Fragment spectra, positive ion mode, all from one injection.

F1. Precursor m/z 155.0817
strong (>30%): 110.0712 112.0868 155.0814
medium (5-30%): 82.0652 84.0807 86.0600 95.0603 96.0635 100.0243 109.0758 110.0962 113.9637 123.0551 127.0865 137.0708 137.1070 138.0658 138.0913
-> Ion C7H11N2O2+, likely [M+H]+ of C7H10N2O2; structure open. Retention time: 17 s.

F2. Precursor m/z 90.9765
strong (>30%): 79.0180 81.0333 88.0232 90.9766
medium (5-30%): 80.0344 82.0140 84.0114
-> No confident match or formula. Retention time: 18 s.

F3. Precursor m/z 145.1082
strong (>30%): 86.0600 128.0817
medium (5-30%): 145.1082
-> [M+H]+ of C5H12N4O, probably 4-guanidinobutanamide, NC(=O)CCCN=C(N)N. Class: Carboxylic acids and derivatives. Retention time: 18 s.
Peak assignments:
86.0600: C4H8NO+ (*CCCC(N)=O)
128.0817: C5H10N3O+ (NH3 lost)
145.1082: precursor
Ranked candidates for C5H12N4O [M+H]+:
4-guanidinobutanamide, NC(=O)CCCN=C(N)N 0.86
4-(hydrazinylmethylideneamino)butanamide, NN=CNCCCC(N)=O 0.04
not listed 0.10

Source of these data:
Organism or sample type: Homo sapiens
Acquired on: Q Exactive
Clinical group: no disease reported
Method: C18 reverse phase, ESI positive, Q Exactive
Extract: methanol-water (1:1)
Material: tooth powder
Project: phase2 1000 teeth
MassIVE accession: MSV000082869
